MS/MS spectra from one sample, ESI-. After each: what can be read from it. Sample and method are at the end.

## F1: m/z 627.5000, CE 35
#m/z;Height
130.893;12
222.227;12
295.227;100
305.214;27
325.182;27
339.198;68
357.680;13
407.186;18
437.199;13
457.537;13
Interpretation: Formula candidates: C40H67O5-, score 0.44. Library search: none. tR 2.0 min.

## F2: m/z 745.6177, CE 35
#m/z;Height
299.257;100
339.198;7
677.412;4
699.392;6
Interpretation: Formula candidates: C43H85O9-, score 0.54; C50H81O4-, score 0.11; C42H86N2O6P-, score 0.09. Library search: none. tR 2.0 min.

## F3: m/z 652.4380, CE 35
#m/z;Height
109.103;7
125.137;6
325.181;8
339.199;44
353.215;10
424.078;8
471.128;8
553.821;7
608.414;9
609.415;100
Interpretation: Ion C32H58N7O7-, likely [M-H]- of C32H59N7O7; structure open. Class: Carboxylic acids and derivatives. Another ion of the same compound would help confirm this. tR 2.0 min.
Annotated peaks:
- m/z 109.103 C8H13-
- m/z 339.199 C11H27N6O6-
- m/z 608.414 C30H54N7O6-

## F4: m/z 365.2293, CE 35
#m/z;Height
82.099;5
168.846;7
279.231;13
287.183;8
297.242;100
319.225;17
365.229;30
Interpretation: Precursor loses CH2O2 to 319.225. Formula candidates: C21H33O5-, score 0.57. Under C21H33O5-: assigned ions: 319.225 C20H31O3-, 287.183 C15H27O5-, 279.231 C18H31O2-. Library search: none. tR 2.0 min.

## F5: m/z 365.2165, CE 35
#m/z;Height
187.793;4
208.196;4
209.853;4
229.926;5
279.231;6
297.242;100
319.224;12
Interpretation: Formula candidates: C21H33O3S-, score 0.27. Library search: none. The spectrum may be mixed. tR 2.0 min.

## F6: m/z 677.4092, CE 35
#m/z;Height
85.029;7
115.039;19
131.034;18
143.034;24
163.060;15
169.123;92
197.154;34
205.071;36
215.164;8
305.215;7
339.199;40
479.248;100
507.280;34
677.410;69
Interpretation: Tentatively CCCCCCCCCC(CC(=O)OC(CCCCCCC)CC(=O)O)OC1OC(C)C(O)C(O)C1OC1OC(C)C(O)C(O)C1O or a related isomer (C34H62O13, [M-H]-). Class: Fatty Acyls. tR 2.0 min.
Candidates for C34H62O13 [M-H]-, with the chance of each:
- 0.21 CCCCCCCCCC(CC(=O)O)OC(=O)CC(CCCCCCC)OC1OC(C)C(O)C(O)C1OC1OC(C)C(O)C(O)C1O
- 0.05 CCCCCCCCCC(CC(=O)OC(CCCCCCC)CC(=O)O)OC1OC(C)C(O)C(O)C1OC1OC(C)C(O)C(O)C1O
- 0.74 other
Annotated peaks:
- m/z 85.029 C4H5O2-
- m/z 115.039 C5H7O3-
- m/z 131.034 C5H7O4-
- m/z 143.034 C6H7O4-
- m/z 163.060 C6H11O5-
- m/z 169.123 C10H17O2-
- m/z 197.154 C12H21O2-
- m/z 205.071 C8H13O6-
- m/z 215.164 C12H23O3-
- m/z 479.248 C22H39O11-
- m/z 507.280 C24H43O11-
- m/z 677.410 C34H61O13- (precursor)

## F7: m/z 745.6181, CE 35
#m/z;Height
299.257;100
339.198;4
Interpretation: Formula candidates: C43H85O9-, score 0.51; C50H81O4-, score 0.15; C42H86N2O6P-, score 0.12. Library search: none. tR 2.0 min.

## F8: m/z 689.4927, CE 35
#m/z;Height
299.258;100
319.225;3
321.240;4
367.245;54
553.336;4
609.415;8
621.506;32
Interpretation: Formula candidates: C41H69O8-, score 0.27. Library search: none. tR 2.0 min.

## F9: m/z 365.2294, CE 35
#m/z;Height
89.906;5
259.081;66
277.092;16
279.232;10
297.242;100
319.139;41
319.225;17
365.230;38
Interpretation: Likely metal adduct ion. The spectrum may be mixed. tR 2.0 min.

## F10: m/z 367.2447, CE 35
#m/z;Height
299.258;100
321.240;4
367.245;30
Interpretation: Formula: undetermined. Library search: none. tR 2.1 min.

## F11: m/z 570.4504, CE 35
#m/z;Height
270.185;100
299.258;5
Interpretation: Formula candidates: C36H60NO4-, score 0.71; C29H65NO7P-, score 0.25. The first would be C36H61NO4 as [M-H]-. Under C36H60NO4-: peaks explained: 299.258 C18H35O3-, 270.185 C18H24NO-. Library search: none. tR 2.1 min.

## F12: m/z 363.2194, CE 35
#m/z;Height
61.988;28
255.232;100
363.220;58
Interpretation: Best ion formula, uncertain: C18H35O5S-. tR 2.1 min.
Annotated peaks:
- m/z 255.232 C16H31O2-
- m/z 363.220 C18H35O5S- (precursor)

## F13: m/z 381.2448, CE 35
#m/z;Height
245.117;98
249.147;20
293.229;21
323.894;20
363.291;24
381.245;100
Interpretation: Formula candidates: C25H33O3-, score 0.39. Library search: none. tR 2.2 min.

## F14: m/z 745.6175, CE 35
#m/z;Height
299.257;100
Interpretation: Formula candidates: C50H81O4-, score 0.16; C42H86N2O6P-, score 0.11. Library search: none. tR 2.2 min.

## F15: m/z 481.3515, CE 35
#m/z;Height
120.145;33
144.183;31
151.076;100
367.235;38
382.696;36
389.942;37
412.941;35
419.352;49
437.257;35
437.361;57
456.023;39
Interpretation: Composition C28H49O6-; not identified further. A better scan would help confirm this. Some main peaks are unassigned, so the spectrum may be mixed. tR 2.2 min.

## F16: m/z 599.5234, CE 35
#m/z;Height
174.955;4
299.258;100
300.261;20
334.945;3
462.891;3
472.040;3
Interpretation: Composition C36H71O6-; not identified further. A better scan would help confirm this. tR 2.2 min.
Annotated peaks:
- m/z 299.258 C18H35O3-

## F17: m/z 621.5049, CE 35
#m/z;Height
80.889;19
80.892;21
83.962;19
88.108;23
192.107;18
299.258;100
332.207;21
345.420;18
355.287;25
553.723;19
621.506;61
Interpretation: Composition C36H70NaO6-; not identified further. Another ion of the same compound would help confirm this. tR 2.2 min.

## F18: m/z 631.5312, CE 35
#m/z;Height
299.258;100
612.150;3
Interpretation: Formula candidates: C40H71O5-, score 0.53. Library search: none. tR 2.2 min.

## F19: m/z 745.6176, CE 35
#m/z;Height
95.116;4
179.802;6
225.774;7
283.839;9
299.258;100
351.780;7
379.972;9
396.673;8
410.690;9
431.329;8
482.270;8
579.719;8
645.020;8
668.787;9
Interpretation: Formula candidates: C42H86N2O6P-, score 0.15. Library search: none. tR 2.2 min.

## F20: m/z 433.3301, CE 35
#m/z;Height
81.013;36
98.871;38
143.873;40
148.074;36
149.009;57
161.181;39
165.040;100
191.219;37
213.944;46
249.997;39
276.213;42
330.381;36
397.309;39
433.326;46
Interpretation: Best ion formula, uncertain: C27H45O4-. A better scan would help confirm this. Some main peaks are unassigned, so the spectrum may be mixed. tR 2.3 min.

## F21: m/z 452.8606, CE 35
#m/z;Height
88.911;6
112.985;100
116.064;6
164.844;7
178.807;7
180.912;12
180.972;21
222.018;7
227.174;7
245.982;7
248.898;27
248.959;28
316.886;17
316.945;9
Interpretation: Likely inorganic or metal-containing ion. The spectrum may be mixed. tR 2.3 min.

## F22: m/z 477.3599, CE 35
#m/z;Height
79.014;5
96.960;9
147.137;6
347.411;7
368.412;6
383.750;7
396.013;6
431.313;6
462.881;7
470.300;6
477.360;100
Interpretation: Best ion formula, uncertain: C29H49O5-. Another ion of the same compound would help confirm this. tR 2.3 min.

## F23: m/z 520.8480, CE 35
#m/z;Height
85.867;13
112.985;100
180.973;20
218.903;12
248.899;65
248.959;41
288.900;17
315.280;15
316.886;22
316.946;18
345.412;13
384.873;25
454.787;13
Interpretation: Likely inorganic or metal-containing ion. The spectrum may be mixed. tR 2.3 min.

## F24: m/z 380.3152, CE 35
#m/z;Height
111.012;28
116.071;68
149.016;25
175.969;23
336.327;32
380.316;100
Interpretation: A weak lead: FA 18:1 amide of valine, C23H43NO3, [M-H]-. The spectrum may be mixed. tR 2.3 min.
Annotated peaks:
- m/z 116.071 C5H10NO2-
- m/z 336.327 C22H42NO-
- m/z 380.316 C23H42NO3- (precursor)

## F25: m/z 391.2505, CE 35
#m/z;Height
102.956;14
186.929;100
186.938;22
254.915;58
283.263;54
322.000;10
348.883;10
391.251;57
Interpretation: Best ion formula, uncertain: C20H39O5S-. A better scan would help confirm this. Some main peaks are unassigned, so the spectrum may be mixed. The spectrum may be mixed. tR 2.3 min.

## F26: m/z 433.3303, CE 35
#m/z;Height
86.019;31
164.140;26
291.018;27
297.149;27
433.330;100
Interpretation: Best ion formula, uncertain: C27H45O4-. A better scan would help confirm this. Some main peaks are unassigned, so the spectrum may be mixed. tR 2.3 min.

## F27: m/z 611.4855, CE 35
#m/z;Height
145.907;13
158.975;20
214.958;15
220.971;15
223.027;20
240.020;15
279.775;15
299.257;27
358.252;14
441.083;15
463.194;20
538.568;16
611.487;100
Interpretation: Best ion formula, uncertain: C36H67O7-. A better scan would help confirm this. Some main peaks are unassigned, so the spectrum may be mixed. tR 2.3 min.

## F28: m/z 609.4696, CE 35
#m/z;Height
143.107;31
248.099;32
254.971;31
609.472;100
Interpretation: Composition C36H65O7-; not identified further. A better scan would help confirm this. tR 2.4 min.

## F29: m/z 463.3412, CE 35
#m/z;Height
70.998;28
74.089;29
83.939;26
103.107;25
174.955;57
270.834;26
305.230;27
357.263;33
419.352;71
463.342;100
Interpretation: Best ion formula, uncertain: C28H47O5-. A better scan would help confirm this. The spectrum may be mixed. tR 2.4 min.

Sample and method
Organism or sample type: Homo sapiens
Mass spectrometer: Obitrap ID-X Tribrid
Study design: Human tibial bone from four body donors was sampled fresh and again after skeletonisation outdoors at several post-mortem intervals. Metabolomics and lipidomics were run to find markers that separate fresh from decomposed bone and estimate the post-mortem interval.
Clinical group: deceased body donor
Material: tibial bone
Method: HILIC, negative ESI, metabolomics
Decomposition stage: Skeletonised
Time: 790 days post-mortem
Data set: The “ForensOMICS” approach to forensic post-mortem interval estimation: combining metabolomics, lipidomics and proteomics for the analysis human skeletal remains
